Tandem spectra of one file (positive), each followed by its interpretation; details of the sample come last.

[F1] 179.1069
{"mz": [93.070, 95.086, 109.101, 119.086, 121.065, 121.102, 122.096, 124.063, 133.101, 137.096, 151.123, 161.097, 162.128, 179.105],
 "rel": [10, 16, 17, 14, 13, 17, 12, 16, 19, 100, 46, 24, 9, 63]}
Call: Mass differences fit H2O to 161.097, C2H2O to 137.096, CH2O2 to 133.101, C2H4O2 to 119.086. Fragments with one fitting formula: 137.096 C9H13O+, 133.101 C10H13+, 122.096 C8H12N+, 121.102 C9H13+, 121.065 C8H9O+, 119.086 C9H11+, 109.101 C8H13+, 95.086 C7H11+, 93.070 C7H9+. Eluted at 9.0 min.

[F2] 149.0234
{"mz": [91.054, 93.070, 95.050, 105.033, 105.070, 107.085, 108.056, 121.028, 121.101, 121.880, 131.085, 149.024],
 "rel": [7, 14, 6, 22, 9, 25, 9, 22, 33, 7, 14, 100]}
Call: The ion is C8H5O3+. Eluted at 9.7 min.

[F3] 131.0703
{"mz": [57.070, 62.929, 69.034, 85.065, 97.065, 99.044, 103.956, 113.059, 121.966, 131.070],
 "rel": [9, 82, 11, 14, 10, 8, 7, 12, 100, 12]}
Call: Ion C6H11O3+, likely [M+H]+ of C6H10O3; structure open. Much of the strong signal is not assigned to this ion. Eluted at 9.8 min.

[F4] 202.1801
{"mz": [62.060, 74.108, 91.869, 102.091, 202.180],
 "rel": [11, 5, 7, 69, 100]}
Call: Tentatively 4-Hydroxy-1-(2-hydroxyethyl)-2,2,6,6-tetramethylpiperidine, CC1(C)CC(O)CC(C)(C)N1CCO (C11H23NO2, [M+H]+). Eluted at 9.9 min.
Ranked candidates for C11H23NO2 [M+H]+: 0.62 4-Hydroxy-1-(2-hydroxyethyl)-2,2,6,6-tetramethylpiperidine, CC1(C)CC(O)CC(C)(C)N1CCO | 0.38 other
Assigned peaks: 202.180 = C11H24NO2+ precursor | 102.091 = C5H12NO+ | 62.060 = C2H8NO+

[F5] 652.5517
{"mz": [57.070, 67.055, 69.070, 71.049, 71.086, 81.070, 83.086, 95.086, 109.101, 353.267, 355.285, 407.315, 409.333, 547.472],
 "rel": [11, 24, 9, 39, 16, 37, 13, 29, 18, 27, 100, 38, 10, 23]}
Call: Tentative composition C39H74NO6+. Eluted at 11.3 min.
Assigned peaks: 547.472 = C35H63O4+ | 409.333 = C25H45O4+ | 407.315 = C25H43O4+ | 355.285 = C21H39O4+ | 109.101 = C8H13+ | 95.086 = C7H11+ | 83.086 = C6H11+ | 81.070 = C6H9+ | 71.086 = C5H11+ | 71.049 = C4H7O+ | 69.070 = C5H9+ | 67.055 = C5H7+ | 57.070 = C4H9+

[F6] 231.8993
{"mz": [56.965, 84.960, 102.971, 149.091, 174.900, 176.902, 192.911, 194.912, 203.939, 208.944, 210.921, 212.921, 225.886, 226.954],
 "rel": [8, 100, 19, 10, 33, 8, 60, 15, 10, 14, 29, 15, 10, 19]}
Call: Likely inorganic or metal-containing ion. Eluted at 11.9 min.

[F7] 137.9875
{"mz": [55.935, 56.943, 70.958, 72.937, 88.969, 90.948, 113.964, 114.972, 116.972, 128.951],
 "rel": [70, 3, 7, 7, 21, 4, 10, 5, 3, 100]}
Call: Likely inorganic or metal-containing ion. Eluted at 12.0 min.

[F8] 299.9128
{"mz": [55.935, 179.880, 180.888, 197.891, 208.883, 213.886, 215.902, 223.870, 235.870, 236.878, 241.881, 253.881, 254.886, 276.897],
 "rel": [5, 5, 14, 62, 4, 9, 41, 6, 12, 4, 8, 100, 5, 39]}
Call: Likely inorganic or metal-containing ion. Eluted at 12.1 min.

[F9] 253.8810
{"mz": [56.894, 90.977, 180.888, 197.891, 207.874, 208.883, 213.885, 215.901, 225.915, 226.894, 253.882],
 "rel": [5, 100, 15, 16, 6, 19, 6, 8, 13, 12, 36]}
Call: Likely inorganic or metal-containing ion. Eluted at 12.2 min.

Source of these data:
Sample origin: Pseudomonas psychrophila
MS platform: Q Exactive
Preparation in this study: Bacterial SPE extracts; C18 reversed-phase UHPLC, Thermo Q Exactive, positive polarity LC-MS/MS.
Run details: method: C18 RP, positive, Q Exactive; dose: 3 mM; treatment: 3 mM iron added
Title: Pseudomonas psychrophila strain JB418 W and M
